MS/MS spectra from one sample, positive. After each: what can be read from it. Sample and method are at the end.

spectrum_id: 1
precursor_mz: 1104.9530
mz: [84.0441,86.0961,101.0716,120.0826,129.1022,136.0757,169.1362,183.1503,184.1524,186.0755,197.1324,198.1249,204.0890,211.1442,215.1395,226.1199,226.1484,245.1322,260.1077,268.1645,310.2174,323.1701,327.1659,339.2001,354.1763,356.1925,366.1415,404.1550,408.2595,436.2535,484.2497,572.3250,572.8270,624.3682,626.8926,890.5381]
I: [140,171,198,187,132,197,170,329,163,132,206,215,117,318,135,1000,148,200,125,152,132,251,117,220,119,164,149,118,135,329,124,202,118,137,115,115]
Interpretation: Fragments with one fitting formula: 101.0716 C4H9N2O+, 86.0961 C5H12N+. Possible markers: 86.0961 (leucine or isoleucine immonium). Retention 4.9 min.

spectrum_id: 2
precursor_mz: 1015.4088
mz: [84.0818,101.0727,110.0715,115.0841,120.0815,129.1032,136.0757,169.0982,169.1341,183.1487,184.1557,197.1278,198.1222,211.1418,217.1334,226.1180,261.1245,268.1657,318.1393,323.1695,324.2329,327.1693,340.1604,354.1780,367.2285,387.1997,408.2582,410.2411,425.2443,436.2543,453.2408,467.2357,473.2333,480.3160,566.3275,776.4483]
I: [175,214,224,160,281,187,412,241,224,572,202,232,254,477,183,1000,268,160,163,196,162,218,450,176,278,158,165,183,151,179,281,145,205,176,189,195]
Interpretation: Fragments with one fitting formula: 120.0815 C8H10N+, 101.0727 C4H9N2O+, 84.0818 C5H10N+. Possible markers: 120.0815 (phenylalanine immonium), 84.0818 (lysine or pipecolate immonium). Retention 5.2 min.

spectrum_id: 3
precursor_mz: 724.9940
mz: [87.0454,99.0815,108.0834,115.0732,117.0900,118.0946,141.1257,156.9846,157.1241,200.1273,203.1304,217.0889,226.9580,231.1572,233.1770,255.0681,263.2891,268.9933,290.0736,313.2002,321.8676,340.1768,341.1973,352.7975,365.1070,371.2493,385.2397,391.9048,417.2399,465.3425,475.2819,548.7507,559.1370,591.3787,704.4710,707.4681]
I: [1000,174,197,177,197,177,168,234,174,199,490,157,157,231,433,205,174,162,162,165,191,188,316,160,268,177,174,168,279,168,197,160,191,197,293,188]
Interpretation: Fragments with one fitting formula: 157.1241 C9H17O2+, 87.0454 C4H7O2+. Retention 9.6 min.

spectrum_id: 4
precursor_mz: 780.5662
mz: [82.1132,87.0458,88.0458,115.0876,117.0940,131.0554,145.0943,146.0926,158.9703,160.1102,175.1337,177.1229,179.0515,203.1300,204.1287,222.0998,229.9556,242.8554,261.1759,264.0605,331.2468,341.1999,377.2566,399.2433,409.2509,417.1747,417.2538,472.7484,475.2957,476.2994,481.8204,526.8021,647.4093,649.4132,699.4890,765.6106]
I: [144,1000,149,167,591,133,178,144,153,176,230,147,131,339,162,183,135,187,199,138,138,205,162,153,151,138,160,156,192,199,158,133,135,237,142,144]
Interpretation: Fragments with one fitting formula: 115.0876 C5H11N2O+, 87.0458 C4H7O2+. Retention 9.9 min.

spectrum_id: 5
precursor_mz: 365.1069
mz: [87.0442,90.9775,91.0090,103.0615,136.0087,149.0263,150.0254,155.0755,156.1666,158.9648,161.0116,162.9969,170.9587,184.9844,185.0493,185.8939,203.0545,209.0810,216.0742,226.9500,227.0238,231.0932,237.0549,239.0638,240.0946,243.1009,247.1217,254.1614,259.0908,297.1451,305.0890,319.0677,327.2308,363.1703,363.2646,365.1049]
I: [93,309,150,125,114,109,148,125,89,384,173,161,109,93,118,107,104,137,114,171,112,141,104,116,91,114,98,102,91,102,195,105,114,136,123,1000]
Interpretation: Neutral losses: C2H6O to 319.0677, C6H10O5 to 203.0545. Fragments with one fitting formula: 87.0442 C4H7O2+. Retention 11.5 min.

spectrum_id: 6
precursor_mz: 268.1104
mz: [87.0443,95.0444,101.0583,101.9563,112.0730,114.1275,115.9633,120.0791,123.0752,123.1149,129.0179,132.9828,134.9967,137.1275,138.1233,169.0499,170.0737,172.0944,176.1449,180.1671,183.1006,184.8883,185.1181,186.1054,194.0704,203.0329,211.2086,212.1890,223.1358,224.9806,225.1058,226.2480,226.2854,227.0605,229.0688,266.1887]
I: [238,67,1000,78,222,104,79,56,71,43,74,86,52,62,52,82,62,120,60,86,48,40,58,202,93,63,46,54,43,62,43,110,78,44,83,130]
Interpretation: Fragments with one fitting formula: 114.1275 C7H16N+, 87.0443 C4H7O2+. Retention 13.5 min.

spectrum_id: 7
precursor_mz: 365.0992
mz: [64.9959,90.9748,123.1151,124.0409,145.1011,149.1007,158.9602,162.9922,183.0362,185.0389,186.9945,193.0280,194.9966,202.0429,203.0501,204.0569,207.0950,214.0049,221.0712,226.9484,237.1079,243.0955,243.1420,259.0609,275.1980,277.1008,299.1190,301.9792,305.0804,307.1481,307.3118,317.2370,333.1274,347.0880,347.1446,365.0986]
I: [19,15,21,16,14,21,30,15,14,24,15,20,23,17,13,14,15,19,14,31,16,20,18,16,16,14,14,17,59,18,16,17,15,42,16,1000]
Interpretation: Tentative composition C19H18NaO6+. Retention 13.8 min.

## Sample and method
Organism: Homo sapiens
MS platform: maXis
Study design: Untargeted LC-MS metabolomics of human breast milk samples to detect maternal drugs and dietary compounds in milk. The runs are milk samples from mothers plus blanks; there is no experimental group design.
Method: RPLC positive mode, maXis impact HD
Material: breast milk
Project: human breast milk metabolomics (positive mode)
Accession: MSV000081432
